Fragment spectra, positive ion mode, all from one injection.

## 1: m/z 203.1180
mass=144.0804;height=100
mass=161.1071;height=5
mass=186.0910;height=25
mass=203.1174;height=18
By mass alone: 144.0804 C10H10N+. tR 9.6 min.

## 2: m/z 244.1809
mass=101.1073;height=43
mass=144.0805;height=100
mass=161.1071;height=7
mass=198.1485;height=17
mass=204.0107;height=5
By mass alone: 161.1071 C10H13N2+, 144.0805 C10H10N+. tR 9.9 min.

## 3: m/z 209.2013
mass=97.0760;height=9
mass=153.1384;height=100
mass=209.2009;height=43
By mass alone: 153.1384 C9H17N2+, 97.0760 C5H9N2+. tR 9.9 min.

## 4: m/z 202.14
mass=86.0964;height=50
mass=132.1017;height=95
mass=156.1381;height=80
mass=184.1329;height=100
Not annotated. tR 10.0 min.

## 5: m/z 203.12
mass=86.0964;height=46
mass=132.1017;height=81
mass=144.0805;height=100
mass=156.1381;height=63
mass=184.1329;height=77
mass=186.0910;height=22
By mass alone: 156.1381 C9H18NO+, 86.0964 C5H12N+. Possible markers: 86.0964 (leucine or isoleucine immonium). tR 10.1 min.

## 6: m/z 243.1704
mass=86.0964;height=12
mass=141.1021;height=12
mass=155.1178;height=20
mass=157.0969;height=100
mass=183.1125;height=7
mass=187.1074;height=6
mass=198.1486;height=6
By mass alone: 157.0969 C7H13N2O2+, 155.1178 C8H15N2O+, 141.1021 C7H13N2O+. tR 10.6 min.

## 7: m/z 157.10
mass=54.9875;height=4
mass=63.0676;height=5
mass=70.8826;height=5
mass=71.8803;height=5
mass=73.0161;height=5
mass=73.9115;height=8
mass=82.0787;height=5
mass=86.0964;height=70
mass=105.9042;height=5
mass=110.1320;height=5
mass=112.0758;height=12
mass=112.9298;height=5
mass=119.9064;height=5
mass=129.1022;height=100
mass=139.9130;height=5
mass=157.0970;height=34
Not annotated. tR 10.7 min.

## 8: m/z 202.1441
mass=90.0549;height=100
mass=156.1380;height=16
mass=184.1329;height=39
By mass alone: 156.1380 C9H18NO+, 90.0549 C3H8NO2+. tR 11.0 min.

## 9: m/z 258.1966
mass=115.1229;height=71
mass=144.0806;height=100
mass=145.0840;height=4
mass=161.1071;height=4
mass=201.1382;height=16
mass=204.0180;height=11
By mass alone: 144.0806 C10H10N+. tR 11.8 min.

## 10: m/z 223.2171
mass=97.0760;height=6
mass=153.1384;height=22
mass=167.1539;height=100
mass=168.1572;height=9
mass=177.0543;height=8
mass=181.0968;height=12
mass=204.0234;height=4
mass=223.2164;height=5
By mass alone: 167.1539 C10H19N2+, 153.1384 C9H17N2+, 97.0760 C5H9N2+. tR 12.1 min.

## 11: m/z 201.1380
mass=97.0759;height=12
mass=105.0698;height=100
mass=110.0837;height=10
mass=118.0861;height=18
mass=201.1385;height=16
By mass alone: 105.0698 C8H9+, 97.0759 C5H9N2+. tR 12.4 min.

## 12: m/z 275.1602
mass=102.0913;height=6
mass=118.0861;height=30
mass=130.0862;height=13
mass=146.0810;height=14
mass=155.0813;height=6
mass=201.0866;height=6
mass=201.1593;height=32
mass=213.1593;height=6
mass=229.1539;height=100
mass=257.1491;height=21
By mass alone: 146.0810 C6H12NO3+, 130.0862 C6H12NO2+, 118.0861 C5H12NO2+. tR 12.4 min.

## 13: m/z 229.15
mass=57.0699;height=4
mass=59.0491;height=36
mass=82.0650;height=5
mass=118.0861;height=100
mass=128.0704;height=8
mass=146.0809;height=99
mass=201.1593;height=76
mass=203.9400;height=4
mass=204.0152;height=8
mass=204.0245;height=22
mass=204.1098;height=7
By mass alone: 82.0650 C5H8N+. tR 12.4 min.

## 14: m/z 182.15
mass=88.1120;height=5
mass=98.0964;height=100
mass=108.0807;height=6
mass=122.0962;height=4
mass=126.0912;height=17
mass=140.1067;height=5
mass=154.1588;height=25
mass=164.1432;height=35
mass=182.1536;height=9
By mass alone: 88.1120 C5H14N+. tR 12.6 min.

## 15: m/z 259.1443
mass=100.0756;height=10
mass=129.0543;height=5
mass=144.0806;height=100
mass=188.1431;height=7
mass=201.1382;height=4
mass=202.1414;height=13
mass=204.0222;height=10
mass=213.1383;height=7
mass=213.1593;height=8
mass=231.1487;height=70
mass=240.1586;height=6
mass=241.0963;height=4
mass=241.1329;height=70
By mass alone: 144.0806 C10H10N+, 100.0756 C5H10NO+. tR 12.8 min.

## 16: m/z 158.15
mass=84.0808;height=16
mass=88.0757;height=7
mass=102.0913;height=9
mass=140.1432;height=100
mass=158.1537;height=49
Unknown. tR 12.9 min.

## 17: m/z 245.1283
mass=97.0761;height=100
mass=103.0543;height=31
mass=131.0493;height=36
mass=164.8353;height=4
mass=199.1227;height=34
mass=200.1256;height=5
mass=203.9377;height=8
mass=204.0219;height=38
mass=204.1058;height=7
By mass alone: 103.0543 C8H7+, 97.0761 C5H9N2+. tR 13.0 min.

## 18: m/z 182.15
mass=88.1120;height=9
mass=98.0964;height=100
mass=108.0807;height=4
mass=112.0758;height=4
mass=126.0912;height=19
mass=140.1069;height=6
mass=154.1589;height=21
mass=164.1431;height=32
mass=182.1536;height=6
By mass alone: 88.1120 C5H14N+. tR 13.2 min.

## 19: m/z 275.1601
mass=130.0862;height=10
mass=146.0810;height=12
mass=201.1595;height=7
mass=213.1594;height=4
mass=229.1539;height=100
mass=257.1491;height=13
By mass alone: 146.0810 C6H12NO3+, 130.0862 C6H12NO2+. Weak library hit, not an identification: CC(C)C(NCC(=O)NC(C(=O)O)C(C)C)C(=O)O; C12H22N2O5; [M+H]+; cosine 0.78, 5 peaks. tR 13.6 min.

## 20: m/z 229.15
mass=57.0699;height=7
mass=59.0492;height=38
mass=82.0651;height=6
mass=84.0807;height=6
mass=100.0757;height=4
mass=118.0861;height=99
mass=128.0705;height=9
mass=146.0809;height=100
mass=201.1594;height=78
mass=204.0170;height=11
By mass alone: 84.0807 C5H10N+, 82.0651 C5H8N+. tR 13.6 min.

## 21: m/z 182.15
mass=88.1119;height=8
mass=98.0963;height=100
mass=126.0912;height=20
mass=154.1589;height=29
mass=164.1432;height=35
By mass alone: 88.1119 C5H14N+. tR 14.0 min.

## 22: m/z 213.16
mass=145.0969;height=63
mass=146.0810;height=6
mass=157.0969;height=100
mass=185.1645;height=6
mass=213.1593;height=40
By mass alone: 157.0969 C7H13N2O2+, 145.0969 C6H13N2O2+. tR 14.8 min.

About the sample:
Species named by the depositors: Bacteria
Acquired on: LTQ Orbitrap
Study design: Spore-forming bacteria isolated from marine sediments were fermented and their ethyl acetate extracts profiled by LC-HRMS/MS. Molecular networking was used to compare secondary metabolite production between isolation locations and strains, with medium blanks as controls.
Sample metadata: medium: ISP-2 broth with sea salt; method: LTQ Orbitrap positive mode; strain: isolate KP137; material: fermentation extract (cells and resin, ethyl acetate)
Study: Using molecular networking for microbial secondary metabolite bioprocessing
